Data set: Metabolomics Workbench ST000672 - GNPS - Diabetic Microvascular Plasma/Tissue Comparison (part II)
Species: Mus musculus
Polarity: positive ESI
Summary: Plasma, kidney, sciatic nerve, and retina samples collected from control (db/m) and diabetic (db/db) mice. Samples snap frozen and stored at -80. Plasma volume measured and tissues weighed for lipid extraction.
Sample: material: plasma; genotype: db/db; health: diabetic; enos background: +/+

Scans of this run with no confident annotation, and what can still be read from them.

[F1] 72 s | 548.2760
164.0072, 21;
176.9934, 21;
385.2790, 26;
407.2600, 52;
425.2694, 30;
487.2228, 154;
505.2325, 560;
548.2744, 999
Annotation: Tentatively the lipid LPE 22:6 (C27H44NO7P, [M+Na]+).
Peaks: 487.2228 C25H37NaO6P+ | 505.2325 C25H39NaO7P+ | 548.2744 C27H44NNaO7P+ (precursor)

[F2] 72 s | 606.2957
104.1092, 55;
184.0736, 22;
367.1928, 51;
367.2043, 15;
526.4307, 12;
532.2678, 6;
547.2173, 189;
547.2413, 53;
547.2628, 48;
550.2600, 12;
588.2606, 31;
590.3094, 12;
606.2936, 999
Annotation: The ion is C30H50KNO7P+. This ion alone may not settle the call.

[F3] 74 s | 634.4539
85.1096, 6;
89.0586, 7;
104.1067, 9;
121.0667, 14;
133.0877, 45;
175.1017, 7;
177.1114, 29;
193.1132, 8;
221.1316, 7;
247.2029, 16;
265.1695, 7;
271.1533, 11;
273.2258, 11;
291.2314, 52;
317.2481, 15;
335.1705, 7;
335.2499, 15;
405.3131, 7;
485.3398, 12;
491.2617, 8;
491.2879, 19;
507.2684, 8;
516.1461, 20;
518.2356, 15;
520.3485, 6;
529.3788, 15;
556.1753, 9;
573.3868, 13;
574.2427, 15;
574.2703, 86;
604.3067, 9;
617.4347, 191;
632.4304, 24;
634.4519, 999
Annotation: Tentative composition C33H64NO10+.

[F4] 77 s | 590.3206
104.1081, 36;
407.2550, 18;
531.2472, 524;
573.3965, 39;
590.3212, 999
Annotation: Likely the lipid LPC 22:6 (C30H50NO7P, [M+Na]+).
Peaks: 104.1081 C5H14NO+ | 531.2472 C27H41NaO7P+ | 590.3212 C30H50NNaO7P+ (precursor)

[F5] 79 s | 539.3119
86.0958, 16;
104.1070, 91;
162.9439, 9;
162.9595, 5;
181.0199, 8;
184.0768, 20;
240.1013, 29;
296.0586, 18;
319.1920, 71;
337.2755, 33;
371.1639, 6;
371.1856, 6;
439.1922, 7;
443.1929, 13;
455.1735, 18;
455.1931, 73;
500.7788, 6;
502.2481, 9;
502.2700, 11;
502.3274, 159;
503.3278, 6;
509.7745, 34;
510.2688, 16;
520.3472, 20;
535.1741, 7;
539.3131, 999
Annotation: Low-mass fragments fit 104.1070 C5H14NO+, 86.0958 C5H12N+. Formula: undetermined. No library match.

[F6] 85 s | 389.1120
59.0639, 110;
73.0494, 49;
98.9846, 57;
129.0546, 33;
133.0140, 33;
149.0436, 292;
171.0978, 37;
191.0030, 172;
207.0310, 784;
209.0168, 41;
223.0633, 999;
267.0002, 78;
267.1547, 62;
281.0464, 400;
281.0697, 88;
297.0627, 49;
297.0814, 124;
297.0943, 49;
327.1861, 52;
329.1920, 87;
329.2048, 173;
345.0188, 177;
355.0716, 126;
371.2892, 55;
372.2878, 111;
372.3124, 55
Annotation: Reads as siloxane background ion.

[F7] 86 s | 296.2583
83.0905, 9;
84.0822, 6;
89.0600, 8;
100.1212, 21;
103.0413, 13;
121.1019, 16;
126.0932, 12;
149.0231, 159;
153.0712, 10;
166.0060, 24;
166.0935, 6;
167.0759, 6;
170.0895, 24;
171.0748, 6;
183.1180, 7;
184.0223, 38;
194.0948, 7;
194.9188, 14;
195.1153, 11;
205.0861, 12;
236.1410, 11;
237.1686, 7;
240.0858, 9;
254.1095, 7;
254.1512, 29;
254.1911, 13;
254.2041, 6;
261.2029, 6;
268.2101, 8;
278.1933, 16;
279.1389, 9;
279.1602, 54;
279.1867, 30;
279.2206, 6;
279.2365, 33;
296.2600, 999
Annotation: Tentative composition C18H34NO2+.

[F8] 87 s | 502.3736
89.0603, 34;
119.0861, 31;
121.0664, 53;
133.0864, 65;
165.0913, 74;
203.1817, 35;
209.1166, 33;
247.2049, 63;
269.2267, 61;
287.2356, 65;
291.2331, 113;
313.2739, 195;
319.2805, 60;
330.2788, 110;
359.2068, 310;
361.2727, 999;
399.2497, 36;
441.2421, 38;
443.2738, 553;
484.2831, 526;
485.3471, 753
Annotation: Tentative composition C27H52NO7+. This scan alone may not settle the call.

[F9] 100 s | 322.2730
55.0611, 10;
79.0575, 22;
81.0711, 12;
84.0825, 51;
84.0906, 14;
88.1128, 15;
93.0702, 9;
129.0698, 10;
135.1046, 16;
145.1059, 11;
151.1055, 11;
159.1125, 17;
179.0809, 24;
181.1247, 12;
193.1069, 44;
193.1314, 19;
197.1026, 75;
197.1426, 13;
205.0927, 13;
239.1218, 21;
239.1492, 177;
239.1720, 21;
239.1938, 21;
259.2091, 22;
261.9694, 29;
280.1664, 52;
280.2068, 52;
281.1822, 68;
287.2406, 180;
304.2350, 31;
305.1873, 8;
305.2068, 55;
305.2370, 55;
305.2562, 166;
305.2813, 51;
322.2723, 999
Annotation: Low-mass fragments fit 88.1128 C5H14N+, 81.0711 C6H9+. Formula: undetermined. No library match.

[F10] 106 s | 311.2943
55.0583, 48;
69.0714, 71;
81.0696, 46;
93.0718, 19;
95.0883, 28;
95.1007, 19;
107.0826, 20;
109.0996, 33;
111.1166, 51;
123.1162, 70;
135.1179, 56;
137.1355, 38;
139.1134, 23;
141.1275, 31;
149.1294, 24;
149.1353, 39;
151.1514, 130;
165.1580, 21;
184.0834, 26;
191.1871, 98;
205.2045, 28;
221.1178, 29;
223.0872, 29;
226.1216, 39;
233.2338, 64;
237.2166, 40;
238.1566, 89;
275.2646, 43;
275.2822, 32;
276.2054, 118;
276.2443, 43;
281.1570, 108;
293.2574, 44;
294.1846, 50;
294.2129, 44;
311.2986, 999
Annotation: Low-mass fragments fit 111.1166 C8H15+, 81.0696 C6H9+. Formula: undetermined. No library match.

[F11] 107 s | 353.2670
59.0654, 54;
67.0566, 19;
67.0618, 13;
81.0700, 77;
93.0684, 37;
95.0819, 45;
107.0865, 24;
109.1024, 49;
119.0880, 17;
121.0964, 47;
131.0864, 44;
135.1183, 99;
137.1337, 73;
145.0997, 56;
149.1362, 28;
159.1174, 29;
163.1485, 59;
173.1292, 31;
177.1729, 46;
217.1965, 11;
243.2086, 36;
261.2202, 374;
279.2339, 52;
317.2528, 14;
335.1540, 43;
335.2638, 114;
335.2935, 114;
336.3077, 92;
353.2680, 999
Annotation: Tentative composition C21H37O4+.

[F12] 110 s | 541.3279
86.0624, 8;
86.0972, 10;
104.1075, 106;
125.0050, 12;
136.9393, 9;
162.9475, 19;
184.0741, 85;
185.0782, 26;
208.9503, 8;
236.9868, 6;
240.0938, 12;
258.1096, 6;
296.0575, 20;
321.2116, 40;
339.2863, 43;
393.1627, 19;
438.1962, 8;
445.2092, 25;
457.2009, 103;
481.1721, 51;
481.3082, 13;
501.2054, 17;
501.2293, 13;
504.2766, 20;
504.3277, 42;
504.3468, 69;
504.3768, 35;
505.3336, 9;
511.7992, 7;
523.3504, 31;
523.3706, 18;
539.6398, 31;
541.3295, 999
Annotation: Losses from the precursor: C2H4O2 to 481.3082. Low-mass fragments fit 104.1075 C5H14NO+, 86.0972 C5H12N+. Formula: undetermined. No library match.

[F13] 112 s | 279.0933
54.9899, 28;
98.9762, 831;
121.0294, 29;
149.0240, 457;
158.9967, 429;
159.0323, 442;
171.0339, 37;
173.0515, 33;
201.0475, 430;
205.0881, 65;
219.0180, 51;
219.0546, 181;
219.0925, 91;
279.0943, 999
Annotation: The ion is C18H16OP+. Much of the strong signal is not assigned to this ion.

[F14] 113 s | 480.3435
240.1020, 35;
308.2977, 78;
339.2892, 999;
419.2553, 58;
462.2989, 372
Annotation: Tentative composition C24H51NO6P+.
Peaks: 339.2892 C21H39O3+

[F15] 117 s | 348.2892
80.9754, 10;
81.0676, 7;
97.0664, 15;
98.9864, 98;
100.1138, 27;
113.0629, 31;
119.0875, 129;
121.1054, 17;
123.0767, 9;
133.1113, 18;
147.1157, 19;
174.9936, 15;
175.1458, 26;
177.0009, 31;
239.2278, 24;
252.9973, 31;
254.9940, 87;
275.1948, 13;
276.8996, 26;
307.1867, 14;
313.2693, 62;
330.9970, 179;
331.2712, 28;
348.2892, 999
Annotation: The ion is C22H38NO2+. This scan alone may not settle the call.

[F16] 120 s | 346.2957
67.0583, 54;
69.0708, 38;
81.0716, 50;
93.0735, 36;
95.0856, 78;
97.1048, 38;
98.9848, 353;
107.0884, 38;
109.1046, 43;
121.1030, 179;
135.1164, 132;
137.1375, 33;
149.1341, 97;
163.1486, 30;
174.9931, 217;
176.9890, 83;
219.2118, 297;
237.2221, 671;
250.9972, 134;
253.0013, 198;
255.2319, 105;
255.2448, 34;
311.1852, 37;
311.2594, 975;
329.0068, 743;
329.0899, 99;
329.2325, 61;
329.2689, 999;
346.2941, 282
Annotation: Tentative composition C19H40NO4+. The call may need more than this one scan.
Peaks: 95.0856 C7H11+ | 135.1164 C10H15+ | 219.2118 C16H27+ | 237.2221 C16H29O+ | 255.2319 C16H31O2+ | 311.2594 C19H35O3+ | 329.2689 C19H37O4+ | 346.2941 C19H40NO4+ (precursor)
